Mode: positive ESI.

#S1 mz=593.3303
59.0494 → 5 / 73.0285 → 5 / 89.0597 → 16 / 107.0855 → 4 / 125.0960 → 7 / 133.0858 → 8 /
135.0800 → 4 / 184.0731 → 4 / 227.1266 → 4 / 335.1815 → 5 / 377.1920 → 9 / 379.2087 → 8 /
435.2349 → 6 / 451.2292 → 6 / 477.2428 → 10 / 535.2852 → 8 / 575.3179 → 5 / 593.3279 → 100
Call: C30H50NaO10+; most likely C30H50O10 as [M+Na]+. No structure assigned. Confidence 0.84. It comes off at 4.9 min.
Fragment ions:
  59.0494 C3H7O+
  73.0285 C3H5O2+
  89.0597 C4H9O2+
  107.0855 C8H11+
  125.0960 C8H13O+
  133.0858 C6H13O3+
  135.0800 C9H11O+
  184.0731 C9H12O4+•
  335.1815 C17H28NaO5+
  377.1920 C19H30NaO6+
  379.2087 C19H32NaO6+
  435.2349 C22H36NaO7+
  451.2292 C22H36NaO8+
  575.3179 C30H48NaO9+
  593.3279 precursor

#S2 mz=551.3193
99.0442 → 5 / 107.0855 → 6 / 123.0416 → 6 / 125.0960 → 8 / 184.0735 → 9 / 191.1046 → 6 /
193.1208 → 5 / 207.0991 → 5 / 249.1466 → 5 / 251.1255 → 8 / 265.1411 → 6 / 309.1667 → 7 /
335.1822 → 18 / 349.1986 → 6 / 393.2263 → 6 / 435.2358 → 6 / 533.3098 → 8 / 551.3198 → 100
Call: Neutral losses: H2O to 533.3098. Small ions: 125.0960 C8H13O+, 107.0855 C8H11+, 99.0442 C5H7O2+. It comes off at 5.0 min.

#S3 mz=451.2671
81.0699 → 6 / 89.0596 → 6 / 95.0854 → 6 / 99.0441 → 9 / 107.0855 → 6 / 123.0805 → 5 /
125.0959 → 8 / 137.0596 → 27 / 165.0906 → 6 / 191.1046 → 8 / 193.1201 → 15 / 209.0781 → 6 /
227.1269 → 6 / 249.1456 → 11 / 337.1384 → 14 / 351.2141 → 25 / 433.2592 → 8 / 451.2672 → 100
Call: Small ions: 137.0596 C8H9O2+, 125.0959 C8H13O+, 123.0805 C8H11O+, 107.0855 C8H11+, 99.0441 C5H7O2+, 95.0854 C7H11+, 89.0596 C4H9O2+, 81.0699 C6H9+. Often a marker: 89.0596 (polyethylene glycol unit); isomers are possible. Tentative formulas, best first: C23H40NaO7+ (score 0.10, explains 89%). It comes off at 5.0 min.

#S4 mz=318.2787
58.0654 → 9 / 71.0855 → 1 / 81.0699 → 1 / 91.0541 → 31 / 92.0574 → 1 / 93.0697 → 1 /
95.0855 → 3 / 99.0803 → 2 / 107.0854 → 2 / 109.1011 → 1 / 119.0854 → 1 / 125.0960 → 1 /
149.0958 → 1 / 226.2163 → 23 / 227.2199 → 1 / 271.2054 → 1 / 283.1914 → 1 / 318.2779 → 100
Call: C21H36NO+; most likely C21H36NO as [M]+. No structure assigned. Class: Benzene and substituted derivatives. Confidence 0.89. It comes off at 5.0 min.
Fragment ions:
  58.0654 C3H8N+
  71.0855 C5H11+
  81.0699 C6H9+
  91.0541 C7H7+
  93.0697 C7H9+
  95.0855 C7H11+
  99.0803 C6H11O+
  107.0854 C8H11+
  125.0960 C8H13O+
  226.2163 C14H28NO+
  318.2779 precursor
Possible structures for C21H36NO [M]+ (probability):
  CC(=O)CCCCCCCCCC[N+](C)(C)Cc1ccccc1 (in silico), p=0.23
  something else, p=0.77

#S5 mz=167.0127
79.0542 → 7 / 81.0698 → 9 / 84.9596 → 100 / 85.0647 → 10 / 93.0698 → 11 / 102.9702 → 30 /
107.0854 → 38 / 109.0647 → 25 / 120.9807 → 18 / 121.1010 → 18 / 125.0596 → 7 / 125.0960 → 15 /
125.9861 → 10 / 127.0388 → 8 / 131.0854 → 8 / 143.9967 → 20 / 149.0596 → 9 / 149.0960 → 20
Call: Likely inorganic or metal-containing ion. This scan alone may not settle the call. Confidence 0.78. It comes off at 5.0 min.

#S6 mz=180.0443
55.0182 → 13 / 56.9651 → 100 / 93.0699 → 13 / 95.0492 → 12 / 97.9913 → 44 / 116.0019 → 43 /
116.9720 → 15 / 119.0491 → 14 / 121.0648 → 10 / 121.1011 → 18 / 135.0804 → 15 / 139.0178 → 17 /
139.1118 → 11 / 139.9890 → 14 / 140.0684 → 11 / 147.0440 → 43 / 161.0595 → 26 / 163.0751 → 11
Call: Small ions: 55.0182 C3H3O+. It comes off at 5.2 min.

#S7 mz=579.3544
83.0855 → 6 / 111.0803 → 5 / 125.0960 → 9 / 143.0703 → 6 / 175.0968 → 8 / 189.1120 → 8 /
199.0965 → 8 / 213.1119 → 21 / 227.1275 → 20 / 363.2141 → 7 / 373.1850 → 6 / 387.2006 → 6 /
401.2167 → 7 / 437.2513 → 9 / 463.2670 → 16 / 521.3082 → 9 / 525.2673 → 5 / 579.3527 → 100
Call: Small ions: 143.0703 C7H11O3+, 125.0960 C8H13O+, 111.0803 C7H11O+, 83.0855 C6H11+. It comes off at 5.2 min.

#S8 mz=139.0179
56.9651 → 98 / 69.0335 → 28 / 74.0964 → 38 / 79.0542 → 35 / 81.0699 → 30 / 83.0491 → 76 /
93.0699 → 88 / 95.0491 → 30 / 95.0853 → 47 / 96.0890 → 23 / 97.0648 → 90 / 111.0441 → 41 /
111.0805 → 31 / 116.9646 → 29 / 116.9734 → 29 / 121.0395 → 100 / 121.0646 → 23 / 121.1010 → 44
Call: Unknown. It comes off at 5.2 min.

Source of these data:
Source given for the study: built environment
MS platform: Q Exactive
Preparation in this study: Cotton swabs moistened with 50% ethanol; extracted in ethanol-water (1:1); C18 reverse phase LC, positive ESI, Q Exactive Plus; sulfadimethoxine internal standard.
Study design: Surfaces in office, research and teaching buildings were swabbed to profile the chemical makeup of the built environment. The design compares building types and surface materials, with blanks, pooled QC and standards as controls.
This injection: extract: 50% ethanol; surface location: floor_addIfOfficeOrLab; material: metal surface swab; method: C18 positive ESI Q Exactive Plus; setting: teaching building
Data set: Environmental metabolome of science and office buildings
Keywords: built environment
MassIVE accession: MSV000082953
